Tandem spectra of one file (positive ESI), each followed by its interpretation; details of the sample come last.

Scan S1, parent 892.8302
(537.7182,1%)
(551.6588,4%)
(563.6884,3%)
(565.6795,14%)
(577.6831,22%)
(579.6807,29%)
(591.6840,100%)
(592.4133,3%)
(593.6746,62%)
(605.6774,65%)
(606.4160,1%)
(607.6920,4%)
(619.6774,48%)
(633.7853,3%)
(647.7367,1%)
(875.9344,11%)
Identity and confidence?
Ion formula probably C56H110NO6+. A better scan would help confirm this. RT 72.2 min.

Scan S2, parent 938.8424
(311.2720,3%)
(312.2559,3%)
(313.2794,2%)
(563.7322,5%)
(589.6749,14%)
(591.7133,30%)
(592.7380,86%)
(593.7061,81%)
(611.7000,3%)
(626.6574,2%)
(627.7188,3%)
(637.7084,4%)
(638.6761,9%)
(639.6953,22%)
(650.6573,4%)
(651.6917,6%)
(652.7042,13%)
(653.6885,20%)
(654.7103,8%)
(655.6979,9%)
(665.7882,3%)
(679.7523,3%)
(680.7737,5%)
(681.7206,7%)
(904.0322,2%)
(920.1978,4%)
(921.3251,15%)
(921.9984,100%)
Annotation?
Ion formula probably C61H110NO5+. The selected precursor is its M+2 isotope peak. RT 72.2 min.

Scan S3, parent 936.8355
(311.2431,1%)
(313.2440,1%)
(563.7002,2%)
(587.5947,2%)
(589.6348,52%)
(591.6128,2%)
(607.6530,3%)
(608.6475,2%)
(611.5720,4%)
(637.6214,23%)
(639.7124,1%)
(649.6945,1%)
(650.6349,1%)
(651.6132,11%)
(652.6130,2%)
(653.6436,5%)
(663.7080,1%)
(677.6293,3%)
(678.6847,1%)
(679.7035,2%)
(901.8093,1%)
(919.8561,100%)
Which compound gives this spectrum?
Ion formula probably C61H110NO5+. A better scan would help confirm this. RT 71.8 min.

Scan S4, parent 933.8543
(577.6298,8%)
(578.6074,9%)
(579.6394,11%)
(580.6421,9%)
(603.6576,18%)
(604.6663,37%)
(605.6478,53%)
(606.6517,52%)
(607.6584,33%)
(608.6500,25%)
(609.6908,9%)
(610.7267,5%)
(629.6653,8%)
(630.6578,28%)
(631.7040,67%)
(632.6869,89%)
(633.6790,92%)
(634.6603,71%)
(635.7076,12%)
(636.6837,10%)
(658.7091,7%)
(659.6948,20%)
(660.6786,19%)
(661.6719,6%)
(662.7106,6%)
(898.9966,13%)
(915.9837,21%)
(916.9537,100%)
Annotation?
Ion formula probably C58H113N2O6+. Another ion of the same compound would help confirm this. RT 72.2 min.

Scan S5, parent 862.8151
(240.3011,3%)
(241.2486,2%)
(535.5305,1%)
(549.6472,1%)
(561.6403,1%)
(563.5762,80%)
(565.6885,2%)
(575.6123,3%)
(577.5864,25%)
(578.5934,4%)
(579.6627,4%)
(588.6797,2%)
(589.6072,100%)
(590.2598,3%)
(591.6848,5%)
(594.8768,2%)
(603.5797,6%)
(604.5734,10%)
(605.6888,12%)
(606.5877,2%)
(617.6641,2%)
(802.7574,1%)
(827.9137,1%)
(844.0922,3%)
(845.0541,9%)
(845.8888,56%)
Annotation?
Ion formula probably C55H108NO5+. A better scan would help confirm this. RT 72.3 min.

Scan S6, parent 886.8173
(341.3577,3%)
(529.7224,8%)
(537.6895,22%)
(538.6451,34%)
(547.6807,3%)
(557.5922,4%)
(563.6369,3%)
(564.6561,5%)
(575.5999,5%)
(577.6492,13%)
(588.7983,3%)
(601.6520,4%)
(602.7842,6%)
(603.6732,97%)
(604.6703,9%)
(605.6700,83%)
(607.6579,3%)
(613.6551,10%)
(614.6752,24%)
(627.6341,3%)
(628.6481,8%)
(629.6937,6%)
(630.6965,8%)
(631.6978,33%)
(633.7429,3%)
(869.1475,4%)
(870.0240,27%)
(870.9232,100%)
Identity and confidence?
Ion formula probably C57H108NO5+. A better scan would help confirm this. RT 72.2 min.

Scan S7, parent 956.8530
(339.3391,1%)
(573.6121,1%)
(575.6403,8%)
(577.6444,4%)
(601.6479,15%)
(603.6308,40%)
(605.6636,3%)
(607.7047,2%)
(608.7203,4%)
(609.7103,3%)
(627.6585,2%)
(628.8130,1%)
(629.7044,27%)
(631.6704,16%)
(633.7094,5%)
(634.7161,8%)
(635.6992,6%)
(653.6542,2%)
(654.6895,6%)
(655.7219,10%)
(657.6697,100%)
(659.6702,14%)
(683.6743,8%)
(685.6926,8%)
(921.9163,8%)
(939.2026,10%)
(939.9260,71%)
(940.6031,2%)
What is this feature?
Ion formula probably C61H112NO6+. The selected precursor is its M+2 isotope peak. RT 72.1 min.

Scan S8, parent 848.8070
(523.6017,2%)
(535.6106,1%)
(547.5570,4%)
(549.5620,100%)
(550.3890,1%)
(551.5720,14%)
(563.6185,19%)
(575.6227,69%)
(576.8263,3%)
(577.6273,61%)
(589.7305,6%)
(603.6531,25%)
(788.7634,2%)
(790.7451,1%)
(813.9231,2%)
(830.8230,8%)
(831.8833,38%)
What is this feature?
Ion formula probably C54H106NO5+. A better scan would help confirm this. RT 72.1 min.

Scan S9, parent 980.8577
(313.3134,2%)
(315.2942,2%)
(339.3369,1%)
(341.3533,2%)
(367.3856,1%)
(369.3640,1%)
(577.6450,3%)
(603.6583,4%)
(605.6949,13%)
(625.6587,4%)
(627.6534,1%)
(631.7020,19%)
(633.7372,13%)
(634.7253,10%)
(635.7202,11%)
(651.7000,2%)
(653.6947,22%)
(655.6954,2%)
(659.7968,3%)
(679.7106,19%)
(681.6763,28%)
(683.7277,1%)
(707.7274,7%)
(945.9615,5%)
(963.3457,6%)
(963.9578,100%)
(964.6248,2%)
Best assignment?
Ion formula probably C63H114NO6+. A better scan would help confirm this. RT 71.8 min.

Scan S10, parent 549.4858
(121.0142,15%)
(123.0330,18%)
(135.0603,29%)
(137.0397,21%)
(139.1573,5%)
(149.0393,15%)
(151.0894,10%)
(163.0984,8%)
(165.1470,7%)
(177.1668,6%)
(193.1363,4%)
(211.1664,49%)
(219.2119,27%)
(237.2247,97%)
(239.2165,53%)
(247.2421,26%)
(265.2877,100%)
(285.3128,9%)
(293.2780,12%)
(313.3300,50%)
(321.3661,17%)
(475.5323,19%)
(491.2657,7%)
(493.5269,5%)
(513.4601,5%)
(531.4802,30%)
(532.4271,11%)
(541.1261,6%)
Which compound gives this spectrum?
Ion formula probably C35H65O4+. RT 71.8 min.

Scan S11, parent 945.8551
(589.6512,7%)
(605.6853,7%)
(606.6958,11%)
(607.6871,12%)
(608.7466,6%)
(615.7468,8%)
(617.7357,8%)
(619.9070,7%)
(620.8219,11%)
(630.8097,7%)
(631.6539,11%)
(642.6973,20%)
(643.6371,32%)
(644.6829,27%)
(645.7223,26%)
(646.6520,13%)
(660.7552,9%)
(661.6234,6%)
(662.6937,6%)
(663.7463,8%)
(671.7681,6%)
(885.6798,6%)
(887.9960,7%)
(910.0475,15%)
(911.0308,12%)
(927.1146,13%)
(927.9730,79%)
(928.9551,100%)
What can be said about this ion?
Ion formula probably C59H113N2O6+. Another ion of the same compound would help confirm this. RT 71.9 min.

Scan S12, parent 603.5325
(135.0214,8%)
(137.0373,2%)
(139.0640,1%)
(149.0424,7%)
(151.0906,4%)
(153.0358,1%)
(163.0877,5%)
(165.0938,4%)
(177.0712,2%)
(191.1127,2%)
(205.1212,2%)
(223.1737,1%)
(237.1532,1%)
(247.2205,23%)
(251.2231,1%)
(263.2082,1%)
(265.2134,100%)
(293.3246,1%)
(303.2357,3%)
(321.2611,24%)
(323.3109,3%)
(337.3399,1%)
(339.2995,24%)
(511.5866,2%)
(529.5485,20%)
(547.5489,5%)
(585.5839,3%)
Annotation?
Ion formula C39H71O4+; adduct and structure open. A better scan would help confirm this. Much of the strong signal is not assigned to this ion. RT 72.0 min.

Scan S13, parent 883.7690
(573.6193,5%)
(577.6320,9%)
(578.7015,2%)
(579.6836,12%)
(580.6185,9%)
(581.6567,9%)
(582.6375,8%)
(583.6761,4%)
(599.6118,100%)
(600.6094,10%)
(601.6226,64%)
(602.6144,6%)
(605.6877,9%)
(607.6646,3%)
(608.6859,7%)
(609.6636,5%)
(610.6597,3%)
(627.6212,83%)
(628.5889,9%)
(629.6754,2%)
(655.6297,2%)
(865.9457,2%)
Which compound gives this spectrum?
Ion formula C55H104NaO6+; adduct and structure open. A better scan would help confirm this. RT 72.0 min.

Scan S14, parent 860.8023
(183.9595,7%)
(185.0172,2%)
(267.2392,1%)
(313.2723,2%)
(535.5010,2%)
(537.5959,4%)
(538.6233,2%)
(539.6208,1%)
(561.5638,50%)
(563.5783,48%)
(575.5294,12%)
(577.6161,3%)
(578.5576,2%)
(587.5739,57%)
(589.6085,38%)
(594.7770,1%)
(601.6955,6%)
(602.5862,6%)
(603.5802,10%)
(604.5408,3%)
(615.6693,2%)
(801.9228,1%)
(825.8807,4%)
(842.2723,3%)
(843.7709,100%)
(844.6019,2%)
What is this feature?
Ion formula probably C55H106NO5+. RT 71.9 min.

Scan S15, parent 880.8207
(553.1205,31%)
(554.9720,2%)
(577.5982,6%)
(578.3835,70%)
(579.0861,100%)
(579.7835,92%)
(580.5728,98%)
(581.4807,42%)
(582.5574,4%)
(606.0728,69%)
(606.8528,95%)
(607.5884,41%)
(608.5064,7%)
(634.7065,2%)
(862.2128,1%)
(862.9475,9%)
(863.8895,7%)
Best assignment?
Ion formula probably C55H108NO6+. The selected precursor is its M+2 isotope peak. RT 71.9 min.

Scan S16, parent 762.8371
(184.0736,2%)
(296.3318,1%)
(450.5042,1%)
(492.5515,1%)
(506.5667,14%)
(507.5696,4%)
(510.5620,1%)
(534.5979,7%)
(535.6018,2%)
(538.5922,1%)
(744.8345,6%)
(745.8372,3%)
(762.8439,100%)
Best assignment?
Tentatively hexadecyl-hydroxy-dioctadecylazanium, CCCCCCCCCCCCCCCCCC[N+](O)(CCCCCCCCCCCCCCCC)CCCCCCCCCCCCCCCCCC or a related isomer (C52H108NO, [M]+). (p = 0.69). RT 72.0 min.
Fragment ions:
- m/z 296.3318 C20H42N+
- m/z 450.5042 C31H64N+
- m/z 492.5515 C34H70N+
- m/z 506.5667 C35H72N+
- m/z 510.5620 C34H72NO+
- m/z 534.5979 C37H76N+
- m/z 538.5922 C36H76NO+
- m/z 744.8345 C52H106N+
- m/z 762.8439 C52H108NO+ precursor
Chance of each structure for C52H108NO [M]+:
- hexadecyl-hydroxy-dioctadecylazanium, CCCCCCCCCCCCCCCCCC[N+](O)(CCCCCCCCCCCCCCCC)CCCCCCCCCCCCCCCCCC: 0.69
- not listed: 0.31

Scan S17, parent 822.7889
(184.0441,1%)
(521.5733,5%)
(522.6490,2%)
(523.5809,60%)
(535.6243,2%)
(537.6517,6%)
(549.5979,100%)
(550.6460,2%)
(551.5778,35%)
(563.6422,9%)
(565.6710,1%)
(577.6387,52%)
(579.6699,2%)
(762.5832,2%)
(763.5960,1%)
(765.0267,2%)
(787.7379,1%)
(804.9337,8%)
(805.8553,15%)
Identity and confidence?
Ion formula probably C52H104NO5+. RT 72.1 min.
Fragment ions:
- m/z 523.5809 C36H75O+
- m/z 549.5979 C38H77O+
- m/z 551.5778 C37H75O2+

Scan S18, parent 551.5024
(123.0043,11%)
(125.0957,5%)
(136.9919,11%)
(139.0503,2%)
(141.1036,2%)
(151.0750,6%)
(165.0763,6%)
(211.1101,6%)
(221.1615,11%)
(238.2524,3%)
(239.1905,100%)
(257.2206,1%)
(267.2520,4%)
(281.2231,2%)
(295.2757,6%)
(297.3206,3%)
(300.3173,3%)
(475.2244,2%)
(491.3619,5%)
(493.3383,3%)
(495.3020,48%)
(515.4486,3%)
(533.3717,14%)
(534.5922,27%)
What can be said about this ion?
Ion formula C35H67O4+; adduct and structure open. A better scan would help confirm this. RT 72.3 min.

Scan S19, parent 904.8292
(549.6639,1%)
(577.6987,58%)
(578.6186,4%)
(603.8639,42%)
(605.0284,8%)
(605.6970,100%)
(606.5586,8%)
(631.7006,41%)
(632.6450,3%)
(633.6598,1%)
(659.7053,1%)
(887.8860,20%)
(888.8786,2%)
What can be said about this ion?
Ion formula probably C57H110NO6+. (p = 0.64). RT 71.8 min.
Fragment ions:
- m/z 605.6970 C43H89+

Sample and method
Source: Homo sapiens
MS platform: LTQ Orbitrap Velos
This injection: method: lipidomics, positive mode; treatment: MERS-CoV delta16 mutant infection; material: Calu-3 2B4 cells; time: 7 hours
Dataset: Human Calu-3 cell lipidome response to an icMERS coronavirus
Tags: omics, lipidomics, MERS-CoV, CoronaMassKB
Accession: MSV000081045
